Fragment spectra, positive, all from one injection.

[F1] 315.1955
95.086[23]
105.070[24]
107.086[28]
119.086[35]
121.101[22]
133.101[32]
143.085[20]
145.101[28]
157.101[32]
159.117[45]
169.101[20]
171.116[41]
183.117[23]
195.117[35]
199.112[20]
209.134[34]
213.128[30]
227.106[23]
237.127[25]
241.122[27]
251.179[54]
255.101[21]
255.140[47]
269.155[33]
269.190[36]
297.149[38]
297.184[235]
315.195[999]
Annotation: The ion is C20H27O3+. Elutes at 8.8 min.
Fragment ions: 315.195 = C20H27O3+ (precursor); 269.190 = C19H25O+ (loss of CH2O2); 269.155 = C18H21O2+ (loss of C2H6O); 251.179 = C19H23+ (loss of CH2O2 + H2O); 241.122 = C16H17O2+ (loss of C4H10O); 237.127 = C17H17O+ (loss of C3H10O2); 213.128 = C15H17O+; 209.134 = C16H17+; 199.112 = C14H15O+; 195.117 = C15H15+; 183.117 = C14H15+; 159.117 = C12H15+; 157.101 = C12H13+; 145.101 = C11H13+; 143.085 = C11H11+; 133.101 = C10H13+; 121.101 = C9H13+; 119.086 = C9H11+; 107.086 = C8H11+; 105.070 = C8H9+; 95.086 = C7H11+

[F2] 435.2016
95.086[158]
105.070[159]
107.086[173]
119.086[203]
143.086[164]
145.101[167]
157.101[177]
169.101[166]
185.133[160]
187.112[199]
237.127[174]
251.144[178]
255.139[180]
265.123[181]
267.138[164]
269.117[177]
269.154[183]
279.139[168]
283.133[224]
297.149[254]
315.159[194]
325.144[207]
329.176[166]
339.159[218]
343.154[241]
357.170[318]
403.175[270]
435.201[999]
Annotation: Ion C23H31O8+, likely [M+H]+ of C23H30O8; structure open. Elutes at 9.0 min.
Fragment ions: 435.201 = C23H31O8+ (precursor); 403.175 = C22H27O7+ (loss of CH4O); 357.170 = C21H25O5+ (loss of C2H6O3); 343.154 = C20H23O5+ (loss of C3H8O3); 329.176 = C20H25O4+; 325.144 = C20H21O4+; 297.149 = C19H21O3+; 283.133 = C18H19O3+; 269.154 = C18H21O2+; 267.138 = C18H19O2+; 255.139 = C17H19O2+; 251.144 = C18H19O+; 237.127 = C17H17O+; 187.112 = C13H15O+; 185.133 = C14H17+; 169.101 = C13H13+; 157.101 = C12H13+; 145.101 = C11H13+; 143.086 = C11H11+; 119.086 = C9H11+; 107.086 = C8H11+; 105.070 = C8H9+; 95.086 = C7H11+

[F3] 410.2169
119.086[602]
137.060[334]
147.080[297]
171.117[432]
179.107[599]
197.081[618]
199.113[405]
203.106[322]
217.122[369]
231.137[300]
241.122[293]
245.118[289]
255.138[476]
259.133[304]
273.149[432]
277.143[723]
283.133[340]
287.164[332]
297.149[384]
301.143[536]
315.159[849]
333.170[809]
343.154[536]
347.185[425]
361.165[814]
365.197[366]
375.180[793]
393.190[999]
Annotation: Ion C21H32NO7+, likely [M+NH4]+ of C21H28O7; structure open. Elutes at 9.0 min.
Fragment ions: 375.180 = C21H27O6+ (loss of H2O + NH3); 365.197 = C20H29O6+ (loss of CH3NO); 361.165 = C20H25O6+ (loss of CH7NO); 347.185 = C20H27O5+ (loss of CH5NO2); 343.154 = C20H23O5+ (loss of CH9NO2); 333.170 = C19H25O5+ (loss of C2H7NO2); 315.159 = C19H23O4+ (loss of C2H9NO3); 301.143 = C18H21O4+; 297.149 = C19H21O3+; 287.164 = C18H23O3+; 283.133 = C18H19O3+; 273.149 = C17H21O3+; 259.133 = C16H19O3+; 245.118 = C15H17O3+; 217.122 = C14H17O2+; 199.113 = C14H15O+; 197.081 = C10H13O4+; 179.107 = C11H15O2+; 171.117 = C13H15+; 147.080 = C10H11O+; 137.060 = C8H9O2+; 119.086 = C9H11+

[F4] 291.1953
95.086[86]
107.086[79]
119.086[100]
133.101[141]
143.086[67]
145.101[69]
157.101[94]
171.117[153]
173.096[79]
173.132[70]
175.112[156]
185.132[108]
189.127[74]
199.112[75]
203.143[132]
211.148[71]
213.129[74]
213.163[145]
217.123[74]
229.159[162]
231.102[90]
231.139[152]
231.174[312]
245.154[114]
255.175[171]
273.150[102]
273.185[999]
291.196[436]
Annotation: Ion C18H27O3+, likely [M+H]+ of C18H26O3; structure open. Elutes at 9.1 min.
Fragment ions: 291.196 = C18H27O3+ (precursor); 255.175 = C18H23O+ (loss of 2 H2O); 245.154 = C16H21O2+ (loss of C2H6O); 231.174 = C16H23O+ (loss of C2H4O2); 231.139 = C15H19O2+ (loss of C3H8O); 229.159 = C16H21O+ (loss of C2H6O2); 217.123 = C14H17O2+ (loss of C4H10O); 213.129 = C15H17O+ (loss of C3H10O2); 211.148 = C16H19+ (loss of C2H8O3); 203.143 = C14H19O+ (loss of C4H8O2); 189.127 = C13H17O+; 185.132 = C14H17+; 175.112 = C12H15O+; 173.132 = C13H17+; 173.096 = C12H13O+; 171.117 = C13H15+; 157.101 = C12H13+; 145.101 = C11H13+; 143.086 = C11H11+; 133.101 = C10H13+; 119.086 = C9H11+; 107.086 = C8H11+; 95.086 = C7H11+

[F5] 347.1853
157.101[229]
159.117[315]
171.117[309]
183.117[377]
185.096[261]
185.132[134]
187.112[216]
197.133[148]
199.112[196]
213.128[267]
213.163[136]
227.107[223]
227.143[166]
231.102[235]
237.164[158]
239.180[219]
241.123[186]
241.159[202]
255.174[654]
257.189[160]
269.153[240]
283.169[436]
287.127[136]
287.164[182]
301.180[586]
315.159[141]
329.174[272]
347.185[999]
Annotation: Ion C20H27O5+, likely [M+H]+ of C20H26O5; structure open. Elutes at 9.1 min.
Fragment ions: 347.185 = C20H27O5+ (precursor); 283.169 = C19H23O2+ (loss of CH2O2 + H2O); 255.174 = C18H23O+ (loss of C2H4O4); 241.159 = C17H21O+; 241.123 = C16H17O2+; 239.180 = C18H23+; 237.164 = C18H21+; 231.102 = C14H15O3+; 227.107 = C15H15O2+; 213.128 = C15H17O+; 199.112 = C14H15O+; 197.133 = C15H17+; 187.112 = C13H15O+; 185.096 = C13H13O+; 183.117 = C14H15+; 171.117 = C13H15+; 159.117 = C12H15+; 157.101 = C12H13+

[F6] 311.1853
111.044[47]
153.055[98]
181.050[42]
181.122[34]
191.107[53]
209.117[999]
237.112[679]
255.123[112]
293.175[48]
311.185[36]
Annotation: Ion C17H27O5+, likely [M+H]+ of C17H26O5; structure open. Elutes at 9.2 min.
Fragment ions: 311.185 = C17H27O5+ (precursor); 255.123 = C13H19O5+ (loss of C4H8); 237.112 = C13H17O4+ (loss of C4H10O); 209.117 = C12H17O3+; 191.107 = C12H15O2+; 181.050 = C9H9O4+; 153.055 = C8H9O3+; 111.044 = C6H7O2+

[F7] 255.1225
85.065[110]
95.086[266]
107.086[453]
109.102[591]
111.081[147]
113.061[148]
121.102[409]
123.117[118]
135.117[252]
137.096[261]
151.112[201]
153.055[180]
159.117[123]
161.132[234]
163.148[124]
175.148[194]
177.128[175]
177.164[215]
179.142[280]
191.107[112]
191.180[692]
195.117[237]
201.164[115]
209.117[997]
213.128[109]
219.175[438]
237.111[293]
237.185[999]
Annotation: Ion C13H19O5+, likely [M+H]+ of C13H18O5; structure open. Elutes at 9.2 min.
Fragment ions: 209.117 = C12H17O3+ (loss of CH2O2); 191.107 = C12H15O2+ (loss of CH2O2 + H2O); 177.128 = C12H17O+ (loss of CH2O4); 159.117 = C12H15+ (loss of CH4O5); 153.055 = C8H9O3+; 151.112 = C10H15O+; 137.096 = C9H13O+; 135.117 = C10H15+; 123.117 = C9H15+; 121.102 = C9H13+; 113.061 = C6H9O2+; 111.081 = C7H11O+; 109.102 = C8H13+; 107.086 = C8H11+; 95.086 = C7H11+; 85.065 = C5H9O+

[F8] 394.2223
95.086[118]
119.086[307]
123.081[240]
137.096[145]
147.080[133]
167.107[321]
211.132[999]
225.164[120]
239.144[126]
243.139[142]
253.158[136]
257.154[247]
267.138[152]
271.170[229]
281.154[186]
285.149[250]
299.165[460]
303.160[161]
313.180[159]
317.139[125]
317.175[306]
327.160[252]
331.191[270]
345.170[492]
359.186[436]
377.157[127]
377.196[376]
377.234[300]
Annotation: Ion C21H32NO6+, likely [M+NH4]+ of C21H28O6; structure open. Elutes at 9.3 min.
Fragment ions: 377.196 = C21H29O6+ (loss of NH3); 359.186 = C21H27O5+ (loss of H2O + NH3); 345.170 = C20H25O5+ (loss of CH7NO); 331.191 = C20H27O4+ (loss of CH5NO2); 327.160 = C20H23O4+ (loss of CH9NO2); 317.175 = C19H25O4+ (loss of C2H7NO2); 317.139 = C18H21O5+ (loss of C3H11NO); 313.180 = C20H25O3+ (loss of CH7NO3); 303.160 = C18H23O4+ (loss of C3H9NO2); 299.165 = C19H23O3+ (loss of C2H9NO3); 285.149 = C18H21O3+; 281.154 = C19H21O2+; 271.170 = C18H23O2+; 267.138 = C18H19O2+; 257.154 = C17H21O2+; 243.139 = C16H19O2+; 225.164 = C17H21+; 167.107 = C10H15O2+; 147.080 = C10H11O+; 137.096 = C9H13O+; 123.081 = C8H11O+; 119.086 = C9H11+; 95.086 = C7H11+

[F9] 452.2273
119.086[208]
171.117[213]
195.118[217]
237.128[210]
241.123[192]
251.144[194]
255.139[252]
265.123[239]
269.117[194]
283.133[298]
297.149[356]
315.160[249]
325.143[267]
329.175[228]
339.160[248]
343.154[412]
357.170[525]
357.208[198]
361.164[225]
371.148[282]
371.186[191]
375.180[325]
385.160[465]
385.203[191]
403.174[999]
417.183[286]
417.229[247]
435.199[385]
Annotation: Ion C23H34NO8+, likely [M+NH4]+ of C23H30O8; structure open. Elutes at 9.4 min.

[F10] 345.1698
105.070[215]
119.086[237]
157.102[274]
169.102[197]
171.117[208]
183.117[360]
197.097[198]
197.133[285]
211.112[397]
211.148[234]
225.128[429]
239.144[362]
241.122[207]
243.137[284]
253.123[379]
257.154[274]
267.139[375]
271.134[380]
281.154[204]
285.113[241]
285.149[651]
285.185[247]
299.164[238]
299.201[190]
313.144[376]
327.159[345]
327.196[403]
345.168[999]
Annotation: Mass differences fit CH4O to 313.144, CH2O2 to 299.164, C2H4O2 to 285.149, C6H10O5 to 183.117. Low-mass fragments fit 171.117 C13H15+, 169.102 C13H13+, 157.102 C12H13+, 119.086 C9H11+, 105.070 C8H9+. Elutes at 9.5 min.

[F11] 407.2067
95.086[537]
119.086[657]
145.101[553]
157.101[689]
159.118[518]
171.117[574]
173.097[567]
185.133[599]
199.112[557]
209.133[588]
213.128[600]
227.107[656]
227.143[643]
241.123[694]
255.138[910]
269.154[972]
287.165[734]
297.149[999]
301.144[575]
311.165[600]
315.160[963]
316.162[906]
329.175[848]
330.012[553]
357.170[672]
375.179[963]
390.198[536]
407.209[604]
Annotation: Ion C22H31O7+, likely [M+H]+ of C22H30O7; structure open. Elutes at 9.5 min.
Fragment ions: 407.209 = C22H31O7+ (precursor); 357.170 = C21H25O5+ (loss of CH6O2); 315.160 = C19H23O4+ (loss of C3H8O3); 311.165 = C20H23O3+ (loss of C2H8O4); 301.144 = C18H21O4+; 297.149 = C19H21O3+; 287.165 = C18H23O3+; 269.154 = C18H21O2+; 255.138 = C17H19O2+; 241.123 = C16H17O2+; 227.143 = C16H19O+; 227.107 = C15H15O2+; 213.128 = C15H17O+; 209.133 = C16H17+; 199.112 = C14H15O+; 185.133 = C14H17+; 173.097 = C12H13O+; 171.117 = C13H15+; 159.118 = C12H15+; 157.101 = C12H13+; 145.101 = C11H13+; 119.086 = C9H11+; 95.086 = C7H11+

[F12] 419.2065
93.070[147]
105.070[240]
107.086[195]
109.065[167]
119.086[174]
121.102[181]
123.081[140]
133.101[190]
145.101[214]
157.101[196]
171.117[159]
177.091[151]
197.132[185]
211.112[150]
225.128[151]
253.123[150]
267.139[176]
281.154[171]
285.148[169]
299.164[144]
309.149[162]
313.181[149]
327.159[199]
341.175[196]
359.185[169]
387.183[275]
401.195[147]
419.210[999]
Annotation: The ion is C23H31O7+. Elutes at 9.5 min.
Fragment ions: 419.210 = C23H31O7+ (precursor); 341.175 = C21H25O4+ (loss of C2H6O3); 327.159 = C20H23O4+ (loss of C3H8O3); 313.181 = C20H25O3+; 309.149 = C20H21O3+; 299.164 = C19H23O3+; 281.154 = C19H21O2+; 267.139 = C18H19O2+; 253.123 = C17H17O2+; 225.128 = C16H17O+; 211.112 = C15H15O+; 177.091 = C11H13O2+; 171.117 = C13H15+; 157.101 = C12H13+; 145.101 = C11H13+; 133.101 = C10H13+; 123.081 = C8H11O+; 121.102 = C9H13+; 119.086 = C9H11+; 109.065 = C7H9O+; 107.086 = C8H11+; 105.070 = C8H9+; 93.070 = C7H9+

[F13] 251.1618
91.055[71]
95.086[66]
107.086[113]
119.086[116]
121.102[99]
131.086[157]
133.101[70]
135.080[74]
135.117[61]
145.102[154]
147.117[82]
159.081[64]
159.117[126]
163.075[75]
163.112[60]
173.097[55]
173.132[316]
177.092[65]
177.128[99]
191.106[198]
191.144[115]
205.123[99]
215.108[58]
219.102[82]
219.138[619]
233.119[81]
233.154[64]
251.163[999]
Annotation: Ion C13H24NaO3+, likely [M+Na]+ of C13H24O3; structure open. This ion alone may not settle the call. Elutes at 9.6 min.
Fragment ions: 251.163 = C13H24NaO3+ (precursor); 191.144 = C13H19O+ (loss of H5NaO2); 177.128 = C12H17O+ (loss of CH7NaO2); 173.132 = C13H17+ (loss of H7NaO3); 163.112 = C11H15O+ (loss of C2H9NaO2); 159.117 = C12H15+ (loss of CH9NaO3); 147.117 = C11H15+; 145.102 = C11H13+; 135.117 = C10H15+; 135.080 = C9H11O+; 133.101 = C10H13+; 131.086 = C10H11+; 121.102 = C9H13+; 119.086 = C9H11+; 107.086 = C8H11+; 95.086 = C7H11+; 91.055 = C7H7+

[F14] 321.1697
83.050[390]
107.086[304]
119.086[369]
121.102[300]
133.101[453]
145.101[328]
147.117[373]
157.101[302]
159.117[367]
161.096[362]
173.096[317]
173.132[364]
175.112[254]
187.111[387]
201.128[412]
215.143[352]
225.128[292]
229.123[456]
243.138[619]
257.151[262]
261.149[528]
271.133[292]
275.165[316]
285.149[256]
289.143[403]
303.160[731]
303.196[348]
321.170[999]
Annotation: Ion C18H25O5+, likely [M+H]+ of C18H24O5; structure open. Elutes at 9.6 min.
Fragment ions: 321.170 = C18H25O5+ (precursor); 303.160 = C18H23O4+ (loss of H2O); 289.143 = C17H21O4+ (loss of CH4O); 285.149 = C18H21O3+ (loss of 2 H2O); 275.165 = C17H23O3+ (loss of CH2O2); 271.133 = C17H19O3+ (loss of CH6O2); 261.149 = C16H21O3+ (loss of C2H4O2); 243.138 = C16H19O2+ (loss of C2H6O3); 229.123 = C15H17O2+ (loss of C3H8O3); 225.128 = C16H17O+ (loss of C2H8O4); 215.143 = C15H19O+; 201.128 = C14H17O+; 187.111 = C13H15O+; 175.112 = C12H15O+; 173.132 = C13H17+; 173.096 = C12H13O+; 161.096 = C11H13O+; 159.117 = C12H15+; 157.101 = C12H13+; 147.117 = C11H15+; 145.101 = C11H13+; 133.101 = C10H13+; 121.102 = C9H13+; 119.086 = C9H11+; 107.086 = C8H11+; 83.050 = C5H7O+

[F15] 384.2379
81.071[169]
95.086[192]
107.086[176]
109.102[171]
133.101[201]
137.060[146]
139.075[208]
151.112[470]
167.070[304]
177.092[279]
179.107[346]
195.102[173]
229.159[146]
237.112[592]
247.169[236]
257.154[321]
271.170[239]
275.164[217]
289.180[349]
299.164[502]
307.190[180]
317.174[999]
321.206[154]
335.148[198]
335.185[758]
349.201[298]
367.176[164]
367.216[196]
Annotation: Ion C20H34NO6+, likely [M+NH4]+ of C20H30O6; structure open. Elutes at 9.7 min.
Fragment ions: 349.201 = C20H29O5+ (loss of H2O + NH3); 335.185 = C19H27O5+ (loss of CH7NO); 321.206 = C19H29O4+ (loss of CH5NO2); 307.190 = C18H27O4+ (loss of C2H7NO2); 299.164 = C19H23O3+ (loss of CH11NO3); 289.180 = C18H25O3+ (loss of C2H9NO3); 271.170 = C18H23O2+; 257.154 = C17H21O2+; 247.169 = C16H23O2+; 237.112 = C13H17O4+; 195.102 = C11H15O3+; 179.107 = C11H15O2+; 177.092 = C11H13O2+; 167.070 = C9H11O3+; 151.112 = C10H15O+; 139.075 = C8H11O2+; 137.060 = C8H9O2+; 133.101 = C10H13+; 109.102 = C8H13+; 107.086 = C8H11+; 95.086 = C7H11+; 81.071 = C6H9+

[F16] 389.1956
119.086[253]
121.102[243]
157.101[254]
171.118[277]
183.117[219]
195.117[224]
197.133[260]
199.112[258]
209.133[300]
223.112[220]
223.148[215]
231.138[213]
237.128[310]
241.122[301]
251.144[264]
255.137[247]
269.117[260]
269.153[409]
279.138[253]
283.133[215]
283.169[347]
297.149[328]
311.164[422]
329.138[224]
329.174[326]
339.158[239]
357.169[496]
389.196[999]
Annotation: The ion is C22H29O6+. Elutes at 9.8 min.
Fragment ions: 389.196 = C22H29O6+ (precursor); 297.149 = C19H21O3+ (loss of C3H8O3); 283.169 = C19H23O2+; 283.133 = C18H19O3+; 279.138 = C19H19O2+; 251.144 = C18H19O+; 241.122 = C16H17O2+; 237.128 = C17H17O+; 231.138 = C15H19O2+; 223.148 = C17H19+; 223.112 = C16H15O+; 209.133 = C16H17+; 199.112 = C14H15O+; 197.133 = C15H17+; 195.117 = C15H15+; 183.117 = C14H15+; 171.118 = C13H15+; 157.101 = C12H13+; 121.102 = C9H13+; 119.086 = C9H11+

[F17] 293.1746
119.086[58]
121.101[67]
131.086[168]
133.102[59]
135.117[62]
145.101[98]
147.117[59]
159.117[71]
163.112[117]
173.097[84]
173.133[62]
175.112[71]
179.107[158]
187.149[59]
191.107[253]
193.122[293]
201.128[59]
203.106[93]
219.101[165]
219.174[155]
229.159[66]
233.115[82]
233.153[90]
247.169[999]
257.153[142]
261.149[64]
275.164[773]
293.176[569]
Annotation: Ion C17H25O4+, likely [M+H]+ of C17H24O4; structure open. Elutes at 9.8 min.
Fragment ions: 293.176 = C17H25O4+ (precursor); 275.164 = C17H23O3+ (loss of H2O); 261.149 = C16H21O3+ (loss of CH4O); 247.169 = C16H23O2+ (loss of CH2O2); 229.159 = C16H21O+ (loss of CH2O2 + H2O); 203.106 = C13H15O2+ (loss of C4H10O2); 201.128 = C14H17O+ (loss of C3H8O3); 193.122 = C12H17O2+; 191.107 = C12H15O2+; 187.149 = C14H19+; 179.107 = C11H15O2+; 175.112 = C12H15O+; 173.133 = C13H17+; 173.097 = C12H13O+; 163.112 = C11H15O+; 159.117 = C12H15+; 147.117 = C11H15+; 145.101 = C11H13+; 135.117 = C10H15+; 133.102 = C10H13+; 131.086 = C10H11+; 121.101 = C9H13+; 119.086 = C9H11+

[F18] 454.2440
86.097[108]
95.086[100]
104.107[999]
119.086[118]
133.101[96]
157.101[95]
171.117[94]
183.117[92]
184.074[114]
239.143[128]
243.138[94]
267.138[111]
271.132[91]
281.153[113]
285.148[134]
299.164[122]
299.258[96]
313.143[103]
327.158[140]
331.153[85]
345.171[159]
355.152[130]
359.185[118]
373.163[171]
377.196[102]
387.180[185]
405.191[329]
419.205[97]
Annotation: Tentative composition C23H36NO8+. Elutes at 9.8 min.
Fragment ions: 405.191 = C22H29O7+ (loss of CH7NO); 377.196 = C21H29O6+ (loss of C2H7NO2); 345.171 = C20H25O5+; 239.143 = C17H19O+; 184.074 = C9H12O4+•; 183.117 = C14H15+; 171.117 = C13H15+; 157.101 = C12H13+; 133.101 = C10H13+; 119.086 = C9H11+; 95.086 = C7H11+

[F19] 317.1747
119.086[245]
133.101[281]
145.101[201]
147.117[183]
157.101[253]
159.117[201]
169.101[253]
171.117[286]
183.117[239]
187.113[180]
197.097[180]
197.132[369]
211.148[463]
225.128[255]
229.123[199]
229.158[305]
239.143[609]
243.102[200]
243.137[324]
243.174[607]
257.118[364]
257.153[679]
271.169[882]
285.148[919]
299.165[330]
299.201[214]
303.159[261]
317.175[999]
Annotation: The ion is C19H25O4+. Elutes at 9.8 min.
Fragment ions: 317.175 = C19H25O4+ (precursor); 299.165 = C19H23O3+ (loss of H2O); 271.169 = C18H23O2+ (loss of CH2O2); 257.153 = C17H21O2+ (loss of C2H4O2); 257.118 = C16H17O3+ (loss of C3H8O); 243.174 = C17H23O+ (loss of C2H2O3); 243.102 = C15H15O3+ (loss of C4H10O); 239.143 = C17H19O+ (loss of C2H6O3); 229.123 = C15H17O2+ (loss of C4H8O2); 225.128 = C16H17O+ (loss of C3H8O3); 211.148 = C16H19+; 197.132 = C15H17+; 197.097 = C14H13O+; 187.113 = C13H15O+; 183.117 = C14H15+; 171.117 = C13H15+; 169.101 = C13H13+; 159.117 = C12H15+; 157.101 = C12H13+; 147.117 = C11H15+; 145.101 = C11H13+; 133.101 = C10H13+; 119.086 = C9H11+

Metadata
Source given for the study: environmental samples
Mass spectrometer: Q Exactive
Preparation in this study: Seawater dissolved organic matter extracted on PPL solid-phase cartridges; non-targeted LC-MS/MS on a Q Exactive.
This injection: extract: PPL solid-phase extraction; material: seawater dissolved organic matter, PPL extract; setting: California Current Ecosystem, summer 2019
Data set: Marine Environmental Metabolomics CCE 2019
